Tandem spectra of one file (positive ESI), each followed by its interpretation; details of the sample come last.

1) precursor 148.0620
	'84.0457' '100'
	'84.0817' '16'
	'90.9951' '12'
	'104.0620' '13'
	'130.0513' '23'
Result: [M+H]+ of C5H9NO4, probably glutamic acid, NC(CCC(=O)O)C(=O)O. Class: Carboxylic acids and derivatives. Eluted at 76 s.
Possible structures for C5H9NO4 [M+H]+ (probability): glutamic acid, NC(CCC(=O)O)C(=O)O (0.80) | 4-amino-4-(dioxiran-3-yl)butanoic acid, NC(CCC(=O)O)C1OO1 (0.04) | none of these (0.16)

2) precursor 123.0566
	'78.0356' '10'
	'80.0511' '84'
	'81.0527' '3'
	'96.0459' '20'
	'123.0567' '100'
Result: [M+H]+ of C6H6N2O; best candidate, uncertain: Nicotinamide, NC(=O)c1cccnc1. A better scan would help confirm this. Eluted at 92 s.
Possible structures for C6H6N2O [M+H]+ (probability): Nicotinamide, NC(=O)c1cccnc1 (0.59) | none of these (0.41)

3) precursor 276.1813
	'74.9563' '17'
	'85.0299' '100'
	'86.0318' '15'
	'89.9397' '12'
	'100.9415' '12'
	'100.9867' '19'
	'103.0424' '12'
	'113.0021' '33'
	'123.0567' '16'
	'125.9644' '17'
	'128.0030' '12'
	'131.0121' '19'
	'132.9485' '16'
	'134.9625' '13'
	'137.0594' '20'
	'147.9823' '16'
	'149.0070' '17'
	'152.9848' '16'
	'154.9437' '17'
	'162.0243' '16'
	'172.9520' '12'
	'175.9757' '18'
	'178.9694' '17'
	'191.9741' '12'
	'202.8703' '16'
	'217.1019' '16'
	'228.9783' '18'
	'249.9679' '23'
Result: Best ion formula, uncertain: C13H26NO5+. A better scan would help confirm this. Some main peaks are unassigned, so the spectrum may be mixed. Eluted at 92 s.

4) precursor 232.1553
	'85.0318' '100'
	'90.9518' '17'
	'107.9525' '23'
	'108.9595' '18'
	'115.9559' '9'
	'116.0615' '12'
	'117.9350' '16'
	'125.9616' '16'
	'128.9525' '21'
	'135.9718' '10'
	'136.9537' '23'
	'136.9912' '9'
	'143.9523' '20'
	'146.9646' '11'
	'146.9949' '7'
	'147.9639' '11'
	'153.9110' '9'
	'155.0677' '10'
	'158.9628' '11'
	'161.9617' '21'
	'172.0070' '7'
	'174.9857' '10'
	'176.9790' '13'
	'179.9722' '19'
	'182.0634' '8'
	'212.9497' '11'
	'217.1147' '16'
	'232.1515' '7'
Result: Ion formula C11H22NO4+; adduct and structure open. A better scan would help confirm this. Some main peaks are unassigned, so the spectrum may be mixed. Eluted at 92 s.

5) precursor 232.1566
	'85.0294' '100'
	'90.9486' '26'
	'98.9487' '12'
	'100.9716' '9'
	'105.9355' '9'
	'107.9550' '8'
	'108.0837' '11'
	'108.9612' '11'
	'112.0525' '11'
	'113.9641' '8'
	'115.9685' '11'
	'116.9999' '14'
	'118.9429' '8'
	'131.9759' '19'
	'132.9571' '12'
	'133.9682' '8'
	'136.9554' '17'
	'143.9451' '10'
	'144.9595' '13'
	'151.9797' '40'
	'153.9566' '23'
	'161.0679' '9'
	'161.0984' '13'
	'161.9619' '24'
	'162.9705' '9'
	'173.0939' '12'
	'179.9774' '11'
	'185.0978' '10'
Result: Ion formula C11H22NO4+; adduct and structure open. A better scan would help confirm this. Some main peaks are unassigned, so the spectrum may be mixed. Eluted at 93 s.

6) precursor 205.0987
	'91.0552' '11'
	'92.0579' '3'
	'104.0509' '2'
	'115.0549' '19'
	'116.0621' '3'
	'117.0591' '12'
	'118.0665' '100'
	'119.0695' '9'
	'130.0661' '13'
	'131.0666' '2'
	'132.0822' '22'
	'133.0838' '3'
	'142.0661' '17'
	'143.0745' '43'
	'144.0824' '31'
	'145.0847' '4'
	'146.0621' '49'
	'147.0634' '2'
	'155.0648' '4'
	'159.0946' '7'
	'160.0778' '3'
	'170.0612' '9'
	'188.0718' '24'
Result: Peaks explained: 188.0718 C11H10NO2+, 146.0621 C9H8NO+, 144.0824 C10H10N+, 118.0665 C8H8N+. [M+H]+ of C11H12N2O2, probably Tryptophan, NC(Cc1c[nH]c2ccccc12)C(=O)O. Eluted at 109 s.
Possible structures for C11H12N2O2 [M+H]+ (probability): Tryptophan, NC(Cc1c[nH]c2ccccc12)C(=O)O (0.71) | none of these (0.29)

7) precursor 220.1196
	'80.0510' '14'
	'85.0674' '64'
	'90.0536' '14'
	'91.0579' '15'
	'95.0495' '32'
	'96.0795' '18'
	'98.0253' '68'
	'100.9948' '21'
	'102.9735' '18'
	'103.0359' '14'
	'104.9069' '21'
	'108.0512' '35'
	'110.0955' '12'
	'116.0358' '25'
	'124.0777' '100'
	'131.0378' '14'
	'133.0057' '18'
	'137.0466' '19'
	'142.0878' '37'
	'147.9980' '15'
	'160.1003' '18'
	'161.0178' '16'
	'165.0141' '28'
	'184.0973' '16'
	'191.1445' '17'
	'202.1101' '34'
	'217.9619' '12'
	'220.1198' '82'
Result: Fragments: 142.0878 C7H12NO2+, 124.0777 C7H10NO+, 98.0253 C4H4NO2+, 85.0674 C5H9O+. [M+H]+ of C9H17NO5; best candidate, uncertain: pantothenic acid, CC(C)(CO)C(O)C(=O)NCCC(=O)O. Eluted at 119 s.
Possible structures for C9H17NO5 [M+H]+ (probability): pantothenic acid, CC(C)(CO)C(O)C(=O)NCCC(=O)O (0.56) | 3-[(2,4-dihydroxy-4-methylpentanoyl)amino]propanoic acid, CC(C)(O)CC(O)C(=O)NCCC(=O)O (0.03) | none of these (0.41)

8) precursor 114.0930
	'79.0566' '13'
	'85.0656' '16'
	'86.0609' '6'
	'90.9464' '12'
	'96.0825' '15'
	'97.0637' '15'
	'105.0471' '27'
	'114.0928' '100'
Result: Best ion formula, uncertain: C6H12NO+. A better scan would help confirm this. Eluted at 121 s.

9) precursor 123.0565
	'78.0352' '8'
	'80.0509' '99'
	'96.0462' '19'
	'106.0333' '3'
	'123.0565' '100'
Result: [M+H]+ of C6H6N2O, probably Nicotinamide, NC(=O)c1cccnc1. Class: Pyridines and derivatives. A better scan would help confirm this. Eluted at 122 s.
Possible structures for C6H6N2O [M+H]+ (probability): Nicotinamide, NC(=O)c1cccnc1 (0.79) | none of these (0.21)

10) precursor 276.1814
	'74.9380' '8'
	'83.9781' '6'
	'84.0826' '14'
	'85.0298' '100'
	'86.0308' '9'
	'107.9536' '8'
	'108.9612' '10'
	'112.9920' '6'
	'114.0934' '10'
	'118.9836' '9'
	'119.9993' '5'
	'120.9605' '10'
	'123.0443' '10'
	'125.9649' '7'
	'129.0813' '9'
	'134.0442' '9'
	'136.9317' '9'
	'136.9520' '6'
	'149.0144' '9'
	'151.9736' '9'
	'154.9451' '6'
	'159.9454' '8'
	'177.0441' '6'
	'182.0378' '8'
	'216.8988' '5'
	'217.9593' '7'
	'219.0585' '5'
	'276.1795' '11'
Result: Peaks explained: 123.0443 C7H7O2+, 114.0934 C6H12NO+, 85.0298 C4H5O2+, 84.0826 C5H10N+. Best ion formula, uncertain: C13H26NO5+. Eluted at 124 s.

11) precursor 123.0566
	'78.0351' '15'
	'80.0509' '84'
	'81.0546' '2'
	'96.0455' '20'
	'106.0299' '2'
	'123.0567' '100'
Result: [M+H]+ of C6H6N2O, probably Nicotinamide, NC(=O)c1cccnc1. A better scan would help confirm this. Eluted at 124 s.
Possible structures for C6H6N2O [M+H]+ (probability): Nicotinamide, NC(=O)c1cccnc1 (0.72) | none of these (0.28)

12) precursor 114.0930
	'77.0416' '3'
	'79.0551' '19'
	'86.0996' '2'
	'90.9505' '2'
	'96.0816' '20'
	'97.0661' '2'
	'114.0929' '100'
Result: [M+H]+ of C6H11NO; best candidate, uncertain: Caprolactam, OC1=NCCCCC1. A better scan would help confirm this. Eluted at 132 s.
Possible structures for C6H11NO [M+H]+ (probability): Caprolactam, OC1=NCCCCC1 (0.57) | Cyclohexanone oxime, ON=C1CCCCC1 (0.03) | none of these (0.40)

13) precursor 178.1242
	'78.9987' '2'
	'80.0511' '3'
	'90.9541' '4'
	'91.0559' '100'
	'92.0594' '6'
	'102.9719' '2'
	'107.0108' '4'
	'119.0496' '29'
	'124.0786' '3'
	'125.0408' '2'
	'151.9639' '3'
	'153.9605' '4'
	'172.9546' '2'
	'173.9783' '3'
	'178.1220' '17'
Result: Best ion formula, uncertain: C11H16NO+. A better scan would help confirm this. Eluted at 135 s.

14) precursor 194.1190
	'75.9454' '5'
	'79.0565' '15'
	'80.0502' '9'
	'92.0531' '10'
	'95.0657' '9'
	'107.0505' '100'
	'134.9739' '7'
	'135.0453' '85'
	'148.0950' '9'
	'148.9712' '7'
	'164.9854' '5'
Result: Peaks explained: 135.0453 C8H7O2+, 107.0505 C7H7O+, 80.0502 C5H6N+, 79.0565 C6H7+. Best ion formula, uncertain: C11H16NO2+. Eluted at 135 s.

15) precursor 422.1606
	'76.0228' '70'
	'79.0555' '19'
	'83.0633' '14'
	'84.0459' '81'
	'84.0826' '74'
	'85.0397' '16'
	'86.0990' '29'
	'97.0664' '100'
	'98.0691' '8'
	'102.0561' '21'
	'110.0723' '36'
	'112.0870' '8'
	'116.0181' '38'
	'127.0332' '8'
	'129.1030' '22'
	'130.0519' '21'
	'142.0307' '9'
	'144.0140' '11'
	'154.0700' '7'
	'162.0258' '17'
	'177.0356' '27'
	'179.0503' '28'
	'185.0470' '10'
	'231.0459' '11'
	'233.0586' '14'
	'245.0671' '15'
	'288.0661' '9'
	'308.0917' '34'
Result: Assigned ions: 116.0181 C4H6NOS+, 110.0723 C5H8N3+, 97.0664 C6H9O+, 84.0826 C5H10N+, 84.0459 C4H6NO+, 76.0228 C2H6NS+. Likely formula C16H27N3O8S ([M+H]+, ion C16H28N3O8S+). Class: Carboxylic acids and derivatives. Eluted at 136 s.

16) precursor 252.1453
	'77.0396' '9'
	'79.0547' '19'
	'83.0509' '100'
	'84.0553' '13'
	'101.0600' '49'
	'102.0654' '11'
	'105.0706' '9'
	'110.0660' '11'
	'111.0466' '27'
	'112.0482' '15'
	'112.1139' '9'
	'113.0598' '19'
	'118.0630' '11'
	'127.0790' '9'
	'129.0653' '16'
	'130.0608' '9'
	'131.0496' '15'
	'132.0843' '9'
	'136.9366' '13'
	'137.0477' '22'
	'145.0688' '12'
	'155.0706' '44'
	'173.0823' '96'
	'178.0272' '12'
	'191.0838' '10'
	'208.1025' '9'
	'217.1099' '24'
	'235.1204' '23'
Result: Best ion formula, uncertain: C10H22NO6+. Another ion of the same compound would help confirm this. Eluted at 142 s.

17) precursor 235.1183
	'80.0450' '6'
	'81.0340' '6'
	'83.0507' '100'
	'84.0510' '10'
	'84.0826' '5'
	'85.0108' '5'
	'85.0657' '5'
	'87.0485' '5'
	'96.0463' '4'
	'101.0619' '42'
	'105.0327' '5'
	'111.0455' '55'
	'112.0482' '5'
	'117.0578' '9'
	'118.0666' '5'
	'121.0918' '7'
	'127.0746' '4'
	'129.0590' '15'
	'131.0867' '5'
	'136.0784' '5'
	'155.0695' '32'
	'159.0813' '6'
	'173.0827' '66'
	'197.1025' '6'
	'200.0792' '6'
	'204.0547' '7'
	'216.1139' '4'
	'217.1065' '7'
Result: Fragment formulas: 173.0827 C8H13O4+, 111.0455 C6H7O2+, 83.0507 C5H7O+. [M+H]+ of C10H18O6; best candidate, uncertain: bis(2-hydroxyethyl) hexanedioate, O=C(CCCCC(=O)OCCO)OCCO. Class: Fatty Acyls. Eluted at 143 s.
Possible structures for C10H18O6 [M+H]+ (probability): bis(2-hydroxyethyl) hexanedioate, O=C(CCCCC(=O)OCCO)OCCO (0.67) | none of these (0.33)

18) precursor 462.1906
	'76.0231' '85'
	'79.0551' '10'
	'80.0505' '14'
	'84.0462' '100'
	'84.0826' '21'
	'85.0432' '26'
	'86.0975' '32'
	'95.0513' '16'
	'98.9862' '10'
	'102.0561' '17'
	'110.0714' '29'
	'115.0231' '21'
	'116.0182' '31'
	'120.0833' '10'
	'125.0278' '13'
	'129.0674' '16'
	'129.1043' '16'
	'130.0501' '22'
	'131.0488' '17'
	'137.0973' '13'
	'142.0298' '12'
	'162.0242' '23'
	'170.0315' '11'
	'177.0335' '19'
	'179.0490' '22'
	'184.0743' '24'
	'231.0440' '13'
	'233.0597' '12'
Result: Best ion formula, uncertain: C19H32N3O8S+. Eluted at 144 s.

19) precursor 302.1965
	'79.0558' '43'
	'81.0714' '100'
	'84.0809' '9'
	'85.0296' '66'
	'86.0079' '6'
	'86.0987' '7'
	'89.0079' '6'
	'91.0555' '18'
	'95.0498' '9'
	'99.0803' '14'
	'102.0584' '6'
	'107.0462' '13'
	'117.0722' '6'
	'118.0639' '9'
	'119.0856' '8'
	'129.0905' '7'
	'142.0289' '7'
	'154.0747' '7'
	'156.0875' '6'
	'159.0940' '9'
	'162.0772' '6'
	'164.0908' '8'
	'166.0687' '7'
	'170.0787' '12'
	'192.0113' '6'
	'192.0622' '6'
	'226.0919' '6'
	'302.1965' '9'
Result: Best ion formula, uncertain: C15H28NO5+. Eluted at 145 s.

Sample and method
Sample origin: Mus musculus
Acquired on: maXis
Material: heart tissue
Health: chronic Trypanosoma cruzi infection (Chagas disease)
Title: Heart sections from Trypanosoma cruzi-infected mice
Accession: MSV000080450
